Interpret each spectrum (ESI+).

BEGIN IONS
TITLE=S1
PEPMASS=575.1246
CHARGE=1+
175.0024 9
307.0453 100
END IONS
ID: Ion formula C20H24KN8O10+; adduct and structure open. Another ion of the same compound would help confirm this. Elutes at 215 s. Energy setting: 35.
Annotated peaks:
  175.0024 C5H4KN4O+

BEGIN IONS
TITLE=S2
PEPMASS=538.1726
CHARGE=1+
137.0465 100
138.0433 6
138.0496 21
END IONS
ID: Ion formula C20H25N8O10+; adduct and structure open. What was isolated is the M+1 isotope of that ion. Elutes at 215 s. Energy setting: 35.

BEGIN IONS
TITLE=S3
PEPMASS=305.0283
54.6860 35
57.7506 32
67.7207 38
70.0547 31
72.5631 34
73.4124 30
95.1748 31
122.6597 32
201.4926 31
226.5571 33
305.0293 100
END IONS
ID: Ion formula C10H10KN4O5+; adduct and structure open. Another ion of the same compound would help confirm this. Some main peaks are unassigned, so the spectrum may be mixed. Elutes at 216 s. Energy setting: 35.

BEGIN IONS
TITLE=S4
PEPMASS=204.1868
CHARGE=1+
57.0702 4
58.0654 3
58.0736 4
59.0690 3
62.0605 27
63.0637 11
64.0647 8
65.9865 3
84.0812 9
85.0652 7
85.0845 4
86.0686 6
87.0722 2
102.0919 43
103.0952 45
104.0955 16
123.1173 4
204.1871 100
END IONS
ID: Ion formula C11H24NO2+; adduct and structure open. Class: Piperidines. What was isolated is the M+2 isotope of that ion. Elutes at 216 s. Energy setting: 35.

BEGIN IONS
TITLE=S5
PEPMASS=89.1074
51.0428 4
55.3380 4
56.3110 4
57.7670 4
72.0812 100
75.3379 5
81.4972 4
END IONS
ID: [M+H]+ of C4H12N2, probably Putrescine, NCCCCN. Class: Organonitrogen compounds. Elutes at 218 s. Energy setting: 35.
Annotated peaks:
  72.0812 C4H10N+ (loss of NH3)
Structure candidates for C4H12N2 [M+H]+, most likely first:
  90% Putrescine, NCCCCN
  10% none of these

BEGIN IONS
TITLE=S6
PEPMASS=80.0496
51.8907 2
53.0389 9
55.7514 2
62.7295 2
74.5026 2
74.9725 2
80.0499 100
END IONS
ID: Ion formula C5H6N+; adduct and structure open. A better scan would help confirm this. Elutes at 219 s. Energy setting: 35.
Annotated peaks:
  80.0499 precursor
  53.0389 C4H5+ (loss of HCN)

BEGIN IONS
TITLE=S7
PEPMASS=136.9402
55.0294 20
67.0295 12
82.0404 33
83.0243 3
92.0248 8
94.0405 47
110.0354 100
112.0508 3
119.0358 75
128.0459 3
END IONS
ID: No confident match or formula. The spectrum may be mixed. Elutes at 219 s. Energy setting: 35.

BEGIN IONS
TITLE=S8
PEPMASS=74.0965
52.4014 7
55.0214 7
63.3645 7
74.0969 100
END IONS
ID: Ion formula C4H12N+; adduct and structure open. A better scan would help confirm this. Elutes at 220 s. Energy setting: 35.

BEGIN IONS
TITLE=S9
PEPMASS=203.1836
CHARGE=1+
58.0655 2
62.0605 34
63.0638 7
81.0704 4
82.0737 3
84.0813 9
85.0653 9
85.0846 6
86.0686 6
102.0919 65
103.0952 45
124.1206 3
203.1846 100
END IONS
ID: Ion formula C11H24NO2+; adduct and structure open. Class: Piperidines. What was isolated is the M+1 isotope of that ion. Elutes at 220 s. Energy setting: 35.

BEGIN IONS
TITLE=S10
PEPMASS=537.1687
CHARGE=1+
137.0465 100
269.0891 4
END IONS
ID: Ion formula C20H25N8O10+; adduct and structure open. Class: Purine nucleosides. Elutes at 220 s. Energy setting: 35.
Annotated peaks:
  137.0465 C5H5N4O+
Structure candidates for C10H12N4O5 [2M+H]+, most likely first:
  30% Inosine, O=c1nc[nH]c2c1ncn2C1OC(CO)C(O)C1O
  70% none of these

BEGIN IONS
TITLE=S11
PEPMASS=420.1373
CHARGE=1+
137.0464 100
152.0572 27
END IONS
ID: Not annotated. Elutes at 221 s. Energy setting: 35.

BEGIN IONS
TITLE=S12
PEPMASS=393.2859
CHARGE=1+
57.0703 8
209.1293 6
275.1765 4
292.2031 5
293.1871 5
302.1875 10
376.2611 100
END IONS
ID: Tentatively CC(C)(C)C(=O)Nc1cc(NC(=O)C(C)(C)C)cc(NC(=O)C(C)(C)C)c1 (C21H33N3O3, [M+NH4]+). Class: Benzene and substituted derivatives. Elutes at 221 s. Energy setting: 35.
Annotated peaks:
  376.2611 C21H34N3O3+ (loss of NH3)
  293.1871 C16H25N2O3+ (loss of C5H12N2)
  292.2031 C16H26N3O2+ (loss of C5H11NO)
  275.1765 C16H23N2O2+ (loss of C5H14N2O)
  209.1293 C11H17N2O2+ (loss of C10H20N2O)
  57.0703 C4H9+
Structure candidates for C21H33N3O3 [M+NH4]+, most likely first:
  66% CC(C)(C)C(=O)Nc1cc(NC(=O)C(C)(C)C)cc(NC(=O)C(C)(C)C)c1
  5% N-[3,5-bis(2-methylbutanoylamino)phenyl]-2-methylbutanamide, CCC(C)C(=O)Nc1cc(NC(=O)C(C)CC)cc(NC(=O)C(C)CC)c1
  29% none of these

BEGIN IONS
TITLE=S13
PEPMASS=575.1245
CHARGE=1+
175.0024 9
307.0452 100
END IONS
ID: Tentative composition C20H24KN8O10+. Another ion of the same compound would help confirm this. Elutes at 222 s. Energy setting: 35.
Annotated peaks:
  175.0024 C5H4KN4O+

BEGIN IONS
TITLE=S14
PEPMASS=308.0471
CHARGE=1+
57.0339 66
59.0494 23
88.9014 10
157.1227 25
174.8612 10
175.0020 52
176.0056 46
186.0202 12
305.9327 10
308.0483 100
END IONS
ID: Tentatively Inosine, O=c1nc[nH]c2c1ncn2C1OC(CO)C(O)C1O or a related isomer (C10H12N4O5, [M+K]+). What was isolated is the M+1 isotope of that ion. Elutes at 222 s. Energy setting: 35.

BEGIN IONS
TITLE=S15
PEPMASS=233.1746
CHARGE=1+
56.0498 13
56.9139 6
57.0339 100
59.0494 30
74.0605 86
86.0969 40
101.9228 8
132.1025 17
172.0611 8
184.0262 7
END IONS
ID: Not annotated. Elutes at 223 s. Energy setting: 35.

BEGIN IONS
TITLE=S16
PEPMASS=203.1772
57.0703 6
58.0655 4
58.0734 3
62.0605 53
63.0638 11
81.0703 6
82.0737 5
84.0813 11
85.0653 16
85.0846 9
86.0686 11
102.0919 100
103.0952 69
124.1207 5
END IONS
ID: The ion at 102.0919 would be the monomer if this is a proton-bound dimer. The spectrum may be mixed. Elutes at 223 s. Energy setting: 35.

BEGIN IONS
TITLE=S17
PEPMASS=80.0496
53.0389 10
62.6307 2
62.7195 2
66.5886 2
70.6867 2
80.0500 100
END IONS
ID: Ion formula C5H6N+; adduct and structure open. A better scan would help confirm this. Elutes at 224 s. Energy setting: 35.
Annotated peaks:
  80.0500 precursor
  53.0389 C4H5+ (loss of HCN)

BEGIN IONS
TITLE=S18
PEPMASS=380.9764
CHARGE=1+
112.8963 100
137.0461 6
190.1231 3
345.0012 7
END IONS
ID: Likely inorganic or metal-containing ion. A better scan would help confirm this. Elutes at 224 s. Energy setting: 35.

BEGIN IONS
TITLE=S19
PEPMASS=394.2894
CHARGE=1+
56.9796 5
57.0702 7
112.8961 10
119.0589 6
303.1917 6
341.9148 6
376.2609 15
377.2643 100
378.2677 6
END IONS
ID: Tentative composition C21H37N4O3+. What was isolated is the M+1 isotope of that ion. Elutes at 224 s. Energy setting: 35.

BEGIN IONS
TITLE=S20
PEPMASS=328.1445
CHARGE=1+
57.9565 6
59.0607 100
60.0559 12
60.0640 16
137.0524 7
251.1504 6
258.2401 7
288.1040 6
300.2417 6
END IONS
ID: Tentative formulas, best first: C21H18N3O+ (score 0.51, explains 41%). If right, neutral C21H17N3O, [M+H]+. Elutes at 225 s. Energy setting: 35.

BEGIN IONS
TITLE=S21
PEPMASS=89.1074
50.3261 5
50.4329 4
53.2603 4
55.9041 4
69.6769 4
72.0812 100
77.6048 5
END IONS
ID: Ion C4H13N2+, likely [M+H]+ of C4H12N2; structure open. Class: Organonitrogen compounds. A better scan would help confirm this. Elutes at 225 s. Energy setting: 35.
Annotated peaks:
  72.0812 C4H10N+ (loss of NH3)
Structure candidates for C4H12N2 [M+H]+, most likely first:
  30% Putrescine, NCCCCN
  4% 1,1-Dimethylethylenediamine, CN(C)CCN
  3% N-Ethylethylenediamine, CCNCCN
  63% none of these

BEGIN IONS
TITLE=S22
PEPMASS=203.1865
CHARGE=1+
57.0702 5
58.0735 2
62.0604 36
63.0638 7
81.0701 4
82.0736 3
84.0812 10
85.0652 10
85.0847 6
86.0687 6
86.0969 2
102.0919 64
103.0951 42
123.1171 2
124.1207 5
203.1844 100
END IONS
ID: Unassigned. Elutes at 225 s. Energy setting: 35.

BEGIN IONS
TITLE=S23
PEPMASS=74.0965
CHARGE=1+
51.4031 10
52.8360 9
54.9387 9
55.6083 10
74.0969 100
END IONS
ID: Tentative composition C4H12N+. A better scan would help confirm this. Elutes at 226 s. Energy setting: 35.

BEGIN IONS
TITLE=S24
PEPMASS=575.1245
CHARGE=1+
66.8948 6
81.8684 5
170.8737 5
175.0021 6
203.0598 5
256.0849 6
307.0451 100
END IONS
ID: Tentative composition C20H24KN8O10+. Another ion of the same compound would help confirm this. Elutes at 228 s. Energy setting: 35.
Annotated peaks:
  203.0598 C9H12KN2O+

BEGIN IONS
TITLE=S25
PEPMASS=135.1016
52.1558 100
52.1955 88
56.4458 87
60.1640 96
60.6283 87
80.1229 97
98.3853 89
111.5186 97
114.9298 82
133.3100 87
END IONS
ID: Tentative composition C6H15O3+. A better scan would help confirm this. Some main peaks are unassigned, so the spectrum may be mixed. Elutes at 228 s. Energy setting: 35.

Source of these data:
Species: Vibrio cholerae
Instrument: Thermo Fusion Orbitrap
Material: bacterial cells
Method: hilic pos
Strain: N16961 background
This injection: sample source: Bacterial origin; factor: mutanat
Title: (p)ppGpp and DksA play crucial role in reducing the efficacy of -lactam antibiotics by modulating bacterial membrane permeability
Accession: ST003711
